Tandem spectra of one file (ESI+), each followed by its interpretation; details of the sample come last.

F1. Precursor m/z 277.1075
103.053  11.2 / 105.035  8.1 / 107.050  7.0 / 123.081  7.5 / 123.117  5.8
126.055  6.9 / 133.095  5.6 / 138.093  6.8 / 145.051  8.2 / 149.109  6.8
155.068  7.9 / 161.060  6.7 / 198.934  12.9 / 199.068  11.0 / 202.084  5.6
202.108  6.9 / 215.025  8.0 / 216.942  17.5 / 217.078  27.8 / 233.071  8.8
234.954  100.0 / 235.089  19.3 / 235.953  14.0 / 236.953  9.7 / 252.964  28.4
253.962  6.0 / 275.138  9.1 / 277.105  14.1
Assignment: Best ion formula, uncertain: C15H17O5+. A better scan would help confirm this. Much of the strong signal is not assigned to this ion. Eluted at 183 s.

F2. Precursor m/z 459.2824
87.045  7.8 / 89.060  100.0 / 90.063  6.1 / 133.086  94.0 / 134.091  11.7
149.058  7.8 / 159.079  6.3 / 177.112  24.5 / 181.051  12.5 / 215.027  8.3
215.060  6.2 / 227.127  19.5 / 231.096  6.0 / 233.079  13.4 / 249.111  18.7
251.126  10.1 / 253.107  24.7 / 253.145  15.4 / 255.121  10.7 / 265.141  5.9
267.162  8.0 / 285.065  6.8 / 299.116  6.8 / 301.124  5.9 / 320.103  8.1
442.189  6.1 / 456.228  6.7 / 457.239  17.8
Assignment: Likely decaethylene glycol, OCCOCCOCCOCCOCCOCCOCCOCCOCCOCCO (C20H42O11, [M+H]+). Eluted at 186 s.
Annotated peaks: 87.045 = C4H7O2+; 89.060 = C4H9O2+ (*CCOCCO); 133.086 = C6H13O3+ (*CCOCCOCCO); 149.058 = C9H9O2+; 159.079 = C11H11O+; 177.112 = C8H17O4+ (*CCOCCOCCOCCO); 181.051 = C9H9O4+; 227.127 = C12H19O4+; 233.079 = C13H13O4+; 249.111 = C14H17O4+; 251.126 = C14H19O4+
Structure candidates for C20H42O11 [M+H]+, most likely first: decaethylene glycol, OCCOCCOCCOCCOCCOCCOCCOCCOCCOCCO: 0.82; something else: 0.18

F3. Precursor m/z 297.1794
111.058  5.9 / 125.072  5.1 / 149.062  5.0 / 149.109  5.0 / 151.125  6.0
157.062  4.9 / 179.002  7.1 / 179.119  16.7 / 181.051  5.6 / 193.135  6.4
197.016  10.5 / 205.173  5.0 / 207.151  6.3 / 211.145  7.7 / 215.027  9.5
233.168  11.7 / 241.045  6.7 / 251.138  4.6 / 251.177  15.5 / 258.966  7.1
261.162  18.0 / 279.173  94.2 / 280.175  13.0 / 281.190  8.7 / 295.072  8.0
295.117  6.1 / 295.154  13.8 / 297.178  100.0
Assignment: Ion C15H25N2O4+, likely [M+H]+ of C15H24N2O4; structure open. A better scan would help confirm this. Eluted at 174 s.
Annotated peaks: 125.072 = C6H9N2O+; 149.109 = C9H13N2+; 151.125 = C9H15N2+; 157.062 = C6H9N2O3+; 179.119 = C10H15N2O+; 181.051 = C9H9O4+; 193.135 = C11H17N2O+; 207.151 = C12H19N2O+ (loss of C3H6O3); 211.145 = C11H19N2O2+ (loss of C4H6O2); 233.168 = C14H21N2O+ (loss of CH2O2 + H2O); 251.138 = C13H19N2O3+ (loss of C2H6O); 251.177 = C14H23N2O2+ (loss of CH2O2); 261.162 = C15H21N2O2+ (loss of 2 H2O); 279.173 = C15H23N2O3+ (loss of H2O); 297.178 = C15H25N2O4+ (precursor)
Structure candidates for C15H24N2O4 [M+H]+, most likely first: CC1CCC2C(C)C(=O)N(N)C3OC4(C)CCC1C23OO4: 0.22; something else: 0.78

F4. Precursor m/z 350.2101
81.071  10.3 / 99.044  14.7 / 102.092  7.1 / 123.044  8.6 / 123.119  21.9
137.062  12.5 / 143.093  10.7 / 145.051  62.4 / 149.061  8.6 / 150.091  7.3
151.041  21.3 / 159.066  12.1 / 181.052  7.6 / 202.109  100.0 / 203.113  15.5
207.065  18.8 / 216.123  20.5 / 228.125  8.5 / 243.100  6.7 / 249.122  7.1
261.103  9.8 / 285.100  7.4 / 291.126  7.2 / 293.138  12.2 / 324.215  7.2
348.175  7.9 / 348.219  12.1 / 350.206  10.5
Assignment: Best ion formula, uncertain: C18H28N3O4+. The call may need more than this one scan. Eluted at 192 s.
Annotated peaks: 81.071 = C6H9+; 99.044 = C5H7O2+; 102.092 = C5H12NO+; 123.044 = C7H7O2+; 123.119 = C9H15+; 145.051 = C6H9O4+; 149.061 = C9H9O2+; 150.091 = C9H12NO+; 151.041 = C8H7O3+; 159.066 = C7H11O4+; 202.109 = C9H16NO4+; 207.065 = C11H11O4+; 216.123 = C10H18NO4+; 228.125 = C11H18NO4+; 243.100 = C15H15O3+; 249.122 = C13H17N2O3+; 350.206 = C18H28N3O4+ (precursor)

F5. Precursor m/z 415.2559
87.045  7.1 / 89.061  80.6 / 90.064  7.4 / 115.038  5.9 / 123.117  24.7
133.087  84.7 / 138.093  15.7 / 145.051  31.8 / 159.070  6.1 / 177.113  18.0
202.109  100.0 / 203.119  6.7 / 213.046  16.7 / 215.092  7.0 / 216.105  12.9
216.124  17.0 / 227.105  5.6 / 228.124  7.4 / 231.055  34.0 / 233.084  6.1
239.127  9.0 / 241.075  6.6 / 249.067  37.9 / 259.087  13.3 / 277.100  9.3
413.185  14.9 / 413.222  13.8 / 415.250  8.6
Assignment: Ion formula C18H39O10+; adduct and structure open. Much of the strong signal is not assigned to this ion. Eluted at 179 s.

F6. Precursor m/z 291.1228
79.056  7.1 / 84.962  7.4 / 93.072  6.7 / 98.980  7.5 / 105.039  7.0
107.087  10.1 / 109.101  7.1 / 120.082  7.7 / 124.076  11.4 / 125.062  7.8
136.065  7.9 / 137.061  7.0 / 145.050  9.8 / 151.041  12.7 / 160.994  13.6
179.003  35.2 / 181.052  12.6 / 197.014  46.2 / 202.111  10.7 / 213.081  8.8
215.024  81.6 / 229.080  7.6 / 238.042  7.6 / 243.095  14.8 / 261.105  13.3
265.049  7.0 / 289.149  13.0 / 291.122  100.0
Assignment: Fragments with one fitting formula: 107.087 C8H11+, 79.056 C6H7+. Eluted at 191 s.

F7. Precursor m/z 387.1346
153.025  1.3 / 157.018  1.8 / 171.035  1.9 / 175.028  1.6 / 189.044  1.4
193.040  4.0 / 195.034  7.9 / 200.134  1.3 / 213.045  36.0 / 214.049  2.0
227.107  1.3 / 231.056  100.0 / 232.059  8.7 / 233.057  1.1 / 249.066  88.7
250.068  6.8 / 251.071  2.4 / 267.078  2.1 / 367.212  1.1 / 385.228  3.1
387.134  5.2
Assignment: Formula candidates: C20H20FN2O5+, score 0.09. Eluted at 177 s.

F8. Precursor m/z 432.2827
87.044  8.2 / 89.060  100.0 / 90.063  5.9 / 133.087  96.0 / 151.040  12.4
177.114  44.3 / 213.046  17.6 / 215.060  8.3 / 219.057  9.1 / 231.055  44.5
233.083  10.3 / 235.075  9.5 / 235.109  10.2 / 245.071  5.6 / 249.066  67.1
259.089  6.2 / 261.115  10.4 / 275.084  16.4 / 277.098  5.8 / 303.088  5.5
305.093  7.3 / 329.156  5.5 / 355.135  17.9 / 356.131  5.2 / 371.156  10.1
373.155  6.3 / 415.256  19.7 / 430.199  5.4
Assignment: Likely Nonaethylene glycol, OCCOCCOCCOCCOCCOCCOCCOCCOCCO (C18H38O10, [M+NH4]+). Eluted at 179 s.
Annotated peaks: 87.044 = C4H7O2+; 89.060 = C4H9O2+ (*CCOCCO); 133.087 = C6H13O3+ (*CCOCCOCCO); 151.040 = C8H7O3+; 177.114 = C8H17O4+ (*CCOCCOCCOCCO); 415.256 = C18H39O10+ (loss of NH3)
Structure candidates for C18H38O10 [M+NH4]+, most likely first: Nonaethylene glycol, OCCOCCOCCOCCOCCOCCOCCOCCOCCO: 0.84; something else: 0.16

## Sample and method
Source: Homo sapiens
Mass spectrometer: impact
Material: Urine
Method: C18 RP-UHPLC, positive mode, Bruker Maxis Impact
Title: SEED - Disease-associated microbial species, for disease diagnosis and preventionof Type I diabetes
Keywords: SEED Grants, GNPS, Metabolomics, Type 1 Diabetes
